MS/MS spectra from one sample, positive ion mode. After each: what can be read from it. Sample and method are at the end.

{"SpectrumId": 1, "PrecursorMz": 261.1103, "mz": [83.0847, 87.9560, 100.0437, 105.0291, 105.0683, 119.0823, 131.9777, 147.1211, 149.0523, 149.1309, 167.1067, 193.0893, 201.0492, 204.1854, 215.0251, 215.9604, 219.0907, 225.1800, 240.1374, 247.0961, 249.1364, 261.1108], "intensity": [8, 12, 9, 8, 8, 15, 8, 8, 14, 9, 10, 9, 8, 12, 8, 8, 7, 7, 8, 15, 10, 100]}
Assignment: The ion is C13H18NaO4+. This ion alone may not settle the call. RT = 4.9 min

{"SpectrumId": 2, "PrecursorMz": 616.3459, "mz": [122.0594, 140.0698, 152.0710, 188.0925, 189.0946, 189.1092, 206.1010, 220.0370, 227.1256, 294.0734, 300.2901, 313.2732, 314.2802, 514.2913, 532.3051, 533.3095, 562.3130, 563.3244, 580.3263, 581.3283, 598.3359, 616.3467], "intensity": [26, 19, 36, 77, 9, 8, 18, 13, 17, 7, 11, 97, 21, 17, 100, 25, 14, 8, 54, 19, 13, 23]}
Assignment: C27H55NO12P+; most likely C27H54NO12P as [M+H]+. No structure assigned. RT = 4.9 min

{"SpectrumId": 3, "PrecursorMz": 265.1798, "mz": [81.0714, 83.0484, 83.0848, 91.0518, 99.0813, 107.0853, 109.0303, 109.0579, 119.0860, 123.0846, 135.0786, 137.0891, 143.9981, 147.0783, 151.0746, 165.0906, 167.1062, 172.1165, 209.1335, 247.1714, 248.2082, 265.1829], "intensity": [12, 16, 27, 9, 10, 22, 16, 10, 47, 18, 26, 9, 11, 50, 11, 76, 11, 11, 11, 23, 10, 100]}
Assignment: By mass alone: 107.0853 C8H11+. No formula scored well. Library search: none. RT = 4.9 min

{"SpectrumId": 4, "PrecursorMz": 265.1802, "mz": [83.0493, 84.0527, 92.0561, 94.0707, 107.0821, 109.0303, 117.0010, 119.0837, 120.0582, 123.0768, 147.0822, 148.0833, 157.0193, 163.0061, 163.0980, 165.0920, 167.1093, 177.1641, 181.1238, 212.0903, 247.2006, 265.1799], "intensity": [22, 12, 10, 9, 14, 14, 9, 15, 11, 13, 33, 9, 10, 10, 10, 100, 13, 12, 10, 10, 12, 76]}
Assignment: Tentative composition C16H25O3+. RT = 4.9 min

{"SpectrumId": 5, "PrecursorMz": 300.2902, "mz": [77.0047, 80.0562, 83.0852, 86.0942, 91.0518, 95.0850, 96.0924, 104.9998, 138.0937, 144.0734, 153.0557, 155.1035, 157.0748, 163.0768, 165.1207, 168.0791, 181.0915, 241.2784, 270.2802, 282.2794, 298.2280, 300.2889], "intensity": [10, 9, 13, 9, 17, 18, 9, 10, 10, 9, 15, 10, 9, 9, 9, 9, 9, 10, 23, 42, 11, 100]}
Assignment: The ion is C18H38NO2+. RT = 4.9 min

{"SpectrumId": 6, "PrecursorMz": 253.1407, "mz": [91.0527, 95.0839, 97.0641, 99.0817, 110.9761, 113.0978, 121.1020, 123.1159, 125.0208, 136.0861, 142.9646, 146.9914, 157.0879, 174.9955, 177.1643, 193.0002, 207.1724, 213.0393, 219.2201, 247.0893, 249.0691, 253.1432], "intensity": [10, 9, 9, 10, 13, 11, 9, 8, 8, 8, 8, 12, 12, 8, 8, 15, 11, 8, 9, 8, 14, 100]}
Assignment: By mass alone: 97.0641 C6H9O+. No formula scored well. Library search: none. RT = 5.0 min

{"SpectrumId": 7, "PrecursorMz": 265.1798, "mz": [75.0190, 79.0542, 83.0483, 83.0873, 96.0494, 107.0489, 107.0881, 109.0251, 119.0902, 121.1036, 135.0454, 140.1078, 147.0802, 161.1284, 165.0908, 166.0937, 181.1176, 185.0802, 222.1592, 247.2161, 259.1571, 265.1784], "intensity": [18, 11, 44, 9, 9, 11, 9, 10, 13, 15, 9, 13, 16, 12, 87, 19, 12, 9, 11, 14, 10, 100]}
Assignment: The ion is C16H25O3+. RT = 5.0 min

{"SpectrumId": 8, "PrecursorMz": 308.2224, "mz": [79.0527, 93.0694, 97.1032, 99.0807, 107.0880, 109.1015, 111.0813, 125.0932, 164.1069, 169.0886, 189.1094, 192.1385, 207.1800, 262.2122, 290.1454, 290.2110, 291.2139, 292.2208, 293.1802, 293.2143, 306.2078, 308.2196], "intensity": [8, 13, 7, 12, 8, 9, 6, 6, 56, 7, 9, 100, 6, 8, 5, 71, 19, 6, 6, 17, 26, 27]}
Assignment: C18H30NO3+; most likely C18H29NO3 as [M+H]+. No structure assigned. This scan alone may not settle the call. Confidence 0.75. RT = 5.0 min.
Chance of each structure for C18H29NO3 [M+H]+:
0.35 O=C(O)CC1(CN2CC3(CCCCC3)CC2=O)CCCCC1
0.65 other
Annotated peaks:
93.0694 = C7H9+
99.0807 = C6H11O+
109.1015 = C8H13+
164.1069 = C10H14NO+
192.1385 = C12H18NO+
290.2110 = C18H28NO2+
308.2196 = C18H30NO3+ precursor

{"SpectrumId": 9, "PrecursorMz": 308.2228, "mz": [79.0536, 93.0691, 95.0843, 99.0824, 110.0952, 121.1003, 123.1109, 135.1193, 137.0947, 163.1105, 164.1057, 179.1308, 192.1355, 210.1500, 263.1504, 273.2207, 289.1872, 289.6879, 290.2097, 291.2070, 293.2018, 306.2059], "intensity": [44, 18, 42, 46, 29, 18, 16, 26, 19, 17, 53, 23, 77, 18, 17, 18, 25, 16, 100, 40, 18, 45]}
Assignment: Tentative composition C18H30NO3+. RT = 5.0 min

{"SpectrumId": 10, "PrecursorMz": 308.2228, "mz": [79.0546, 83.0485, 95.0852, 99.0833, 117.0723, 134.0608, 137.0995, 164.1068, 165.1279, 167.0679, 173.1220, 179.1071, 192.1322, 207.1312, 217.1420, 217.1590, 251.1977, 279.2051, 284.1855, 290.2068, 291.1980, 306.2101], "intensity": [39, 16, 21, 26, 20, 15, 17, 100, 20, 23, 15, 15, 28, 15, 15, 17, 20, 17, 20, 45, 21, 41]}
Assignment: Tentative composition C18H30NO3+. Much of the strong signal is not assigned to this ion. RT = 5.0 min

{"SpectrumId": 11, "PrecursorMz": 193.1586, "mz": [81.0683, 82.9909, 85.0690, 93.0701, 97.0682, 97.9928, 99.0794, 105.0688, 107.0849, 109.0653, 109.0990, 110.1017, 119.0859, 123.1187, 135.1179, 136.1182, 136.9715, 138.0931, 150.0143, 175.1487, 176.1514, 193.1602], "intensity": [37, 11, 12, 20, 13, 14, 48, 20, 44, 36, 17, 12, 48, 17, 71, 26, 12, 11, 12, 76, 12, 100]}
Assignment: Losses from the precursor: H2O to 175.1487. By mass alone: 107.0849 C8H11+, 93.0701 C7H9+. No formula scored well. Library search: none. RT = 5.1 min

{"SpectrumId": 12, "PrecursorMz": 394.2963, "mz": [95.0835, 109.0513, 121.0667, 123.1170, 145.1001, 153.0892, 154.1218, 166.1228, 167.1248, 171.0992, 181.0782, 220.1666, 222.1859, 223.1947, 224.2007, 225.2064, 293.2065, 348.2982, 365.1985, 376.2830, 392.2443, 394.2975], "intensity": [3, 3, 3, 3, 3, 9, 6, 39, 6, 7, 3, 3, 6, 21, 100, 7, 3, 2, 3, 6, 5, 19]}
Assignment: Tentative composition C23H40NO4+. This scan alone may not settle the call. Confidence 0.90. RT = 5.1 min.
Annotated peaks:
154.1218 = C9H16NO+
166.1228 = C10H16NO+
224.2007 = C14H26NO+
376.2830 = C23H38NO3+
394.2975 = C23H40NO4+ precursor

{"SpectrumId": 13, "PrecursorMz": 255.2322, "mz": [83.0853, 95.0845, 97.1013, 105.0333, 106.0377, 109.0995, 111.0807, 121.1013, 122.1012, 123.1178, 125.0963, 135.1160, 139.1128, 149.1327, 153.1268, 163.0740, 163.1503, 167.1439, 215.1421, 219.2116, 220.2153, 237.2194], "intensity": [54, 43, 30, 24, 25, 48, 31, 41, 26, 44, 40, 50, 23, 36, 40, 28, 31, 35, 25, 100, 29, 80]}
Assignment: The ion is C16H31O2+. RT = 5.1 min

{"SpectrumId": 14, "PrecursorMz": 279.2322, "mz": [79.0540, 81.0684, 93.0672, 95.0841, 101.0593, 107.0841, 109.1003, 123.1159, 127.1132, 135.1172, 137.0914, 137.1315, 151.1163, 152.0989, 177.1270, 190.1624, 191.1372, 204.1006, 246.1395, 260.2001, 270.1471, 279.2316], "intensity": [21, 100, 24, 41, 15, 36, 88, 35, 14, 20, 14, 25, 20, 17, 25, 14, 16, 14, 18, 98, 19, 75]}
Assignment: The ion is C18H31O2+. Much of the strong signal is not assigned to this ion. RT = 5.1 min

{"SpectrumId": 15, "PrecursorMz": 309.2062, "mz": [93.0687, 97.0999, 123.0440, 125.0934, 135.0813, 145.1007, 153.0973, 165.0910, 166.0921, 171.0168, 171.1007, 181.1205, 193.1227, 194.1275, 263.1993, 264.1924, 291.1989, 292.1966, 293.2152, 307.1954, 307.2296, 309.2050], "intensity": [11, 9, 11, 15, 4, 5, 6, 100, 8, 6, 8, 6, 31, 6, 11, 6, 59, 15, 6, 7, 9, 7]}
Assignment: Tentative composition C18H29O4+. This scan alone may not settle the call. Confidence 0.88. RT = 5.1 min.
Annotated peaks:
123.0440 = C7H7O2+
145.1007 = C11H13+
165.0910 = C10H13O2+
171.1007 = C9H15O3+
193.1227 = C12H17O2+
263.1993 = C17H27O2+
309.2050 = C18H29O4+ precursor

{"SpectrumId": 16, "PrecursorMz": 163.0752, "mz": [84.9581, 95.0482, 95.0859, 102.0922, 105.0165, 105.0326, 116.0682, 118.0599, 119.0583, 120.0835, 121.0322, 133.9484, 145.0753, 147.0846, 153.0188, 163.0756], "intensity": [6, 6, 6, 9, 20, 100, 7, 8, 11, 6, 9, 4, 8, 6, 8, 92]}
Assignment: Tentative composition C10H11O2+. Confidence 0.79. RT = 5.2 min.
Chance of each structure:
0.30 CC(C)C(=O)c1ccc(O)c(O)c1 as [M+H-H2O]+
0.04 Allyl benzoate, C=CCOC(=O)c1ccccc1 as [M+H]+
0.03 1-(7-methoxycyclohepta-1,3,4,6-tetraen-1-yl)ethanone, COC1=CC=C=CC=C1C(C)=O as [M+H]+
0.63 other
Annotated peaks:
95.0482 = C6H7O+
105.0326 = C7H5O+
163.0756 = C10H11O2+ precursor

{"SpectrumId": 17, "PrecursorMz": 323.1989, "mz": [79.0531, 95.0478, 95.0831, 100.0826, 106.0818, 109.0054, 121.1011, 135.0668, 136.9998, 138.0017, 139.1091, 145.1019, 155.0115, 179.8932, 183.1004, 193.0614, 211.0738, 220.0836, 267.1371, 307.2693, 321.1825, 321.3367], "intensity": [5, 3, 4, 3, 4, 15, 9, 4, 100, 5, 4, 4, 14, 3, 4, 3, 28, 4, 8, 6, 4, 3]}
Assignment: By mass alone: 121.1011 C9H13+. Ranked ion formulas (unconfirmed): C15H32O5P+, score 0.10. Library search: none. RT = 5.2 min

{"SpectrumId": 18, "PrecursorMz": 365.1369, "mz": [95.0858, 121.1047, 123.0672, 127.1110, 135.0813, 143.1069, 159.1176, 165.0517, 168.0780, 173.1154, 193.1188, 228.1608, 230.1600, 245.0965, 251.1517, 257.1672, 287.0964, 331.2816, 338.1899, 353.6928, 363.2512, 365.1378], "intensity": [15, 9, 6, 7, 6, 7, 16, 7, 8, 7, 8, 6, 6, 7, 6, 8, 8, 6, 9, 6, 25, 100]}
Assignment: By mass alone: 143.1069 C8H15O2+, 95.0858 C7H11+. No formula scored well. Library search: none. RT = 5.2 min

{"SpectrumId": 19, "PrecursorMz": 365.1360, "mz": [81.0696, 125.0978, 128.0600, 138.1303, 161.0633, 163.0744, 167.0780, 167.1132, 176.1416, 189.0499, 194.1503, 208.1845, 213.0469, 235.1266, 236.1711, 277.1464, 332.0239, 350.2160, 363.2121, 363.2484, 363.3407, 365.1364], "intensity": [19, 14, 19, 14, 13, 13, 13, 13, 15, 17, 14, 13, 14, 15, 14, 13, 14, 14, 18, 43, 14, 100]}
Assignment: The ion is C20H22NaO5+. This ion alone may not settle the call. Much of the strong signal is not assigned to this ion. RT = 5.2 min

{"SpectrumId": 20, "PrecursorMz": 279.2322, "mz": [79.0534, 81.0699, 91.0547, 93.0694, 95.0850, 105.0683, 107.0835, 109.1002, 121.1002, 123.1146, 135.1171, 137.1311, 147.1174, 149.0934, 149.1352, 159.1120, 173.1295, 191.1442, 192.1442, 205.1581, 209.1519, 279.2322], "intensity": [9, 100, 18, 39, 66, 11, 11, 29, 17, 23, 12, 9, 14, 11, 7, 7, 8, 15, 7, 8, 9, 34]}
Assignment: Probably FA 18:3, C18H30O2, as [M+H]+. Confidence 0.80. RT = 5.3 min.
Annotated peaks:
79.0534 = C6H7+
81.0699 = C6H9+
91.0547 = C7H7+
93.0694 = C7H9+
95.0850 = C7H11+
109.1002 = C8H13+
121.1002 = C9H13+
135.1171 = C10H15+
147.1174 = C11H15+
205.1581 = C14H21O+
279.2322 = C18H31O2+ precursor

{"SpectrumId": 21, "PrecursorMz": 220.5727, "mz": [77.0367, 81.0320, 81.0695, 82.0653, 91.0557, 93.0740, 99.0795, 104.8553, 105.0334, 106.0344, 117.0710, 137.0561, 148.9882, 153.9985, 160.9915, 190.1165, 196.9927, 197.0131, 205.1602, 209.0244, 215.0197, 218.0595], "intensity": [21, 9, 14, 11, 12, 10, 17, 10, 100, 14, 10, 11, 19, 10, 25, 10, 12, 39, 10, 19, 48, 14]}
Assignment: No formula scored well. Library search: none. RT = 5.3 min

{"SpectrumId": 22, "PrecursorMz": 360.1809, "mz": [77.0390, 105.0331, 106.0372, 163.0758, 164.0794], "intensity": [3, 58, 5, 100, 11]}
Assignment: [M+NH4]+ of C20H22O5; probably Di(propylene glycol) dibenzoate, CC(COCC(C)OC(=O)c1ccccc1)OC(=O)c1ccccc1 or a near isomer. Likely class: Benzene and substituted derivatives. Confidence 0.83. RT = 5.3 min.
Chance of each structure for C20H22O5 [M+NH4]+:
0.31 Di(propylene glycol) dibenzoate, CC(COCC(C)OC(=O)c1ccccc1)OC(=O)c1ccccc1
0.14 2-(2-benzoyloxypropoxy)propyl benzoate, CC(COC(=O)c1ccccc1)OCC(C)OC(=O)c1ccccc1
0.06 2-(1-benzoyloxypropan-2-yloxy)propyl benzoate, CC(COC(=O)c1ccccc1)OC(C)COC(=O)c1ccccc1
0.04 3-(3-benzoyloxypropoxy)propyl benzoate, O=C(OCCCOCCCOC(=O)c1ccccc1)c1ccccc1
0.45 other
Annotated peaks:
105.0331 = C7H5O+
163.0758 = C10H11O2+

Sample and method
Organism or sample type: Homo sapiens
Instrument: maXis
Treatment: antibiotic use within <6 months
Material: stool
Clinical group: born by C-section
Extract: 90% EtOH
Title: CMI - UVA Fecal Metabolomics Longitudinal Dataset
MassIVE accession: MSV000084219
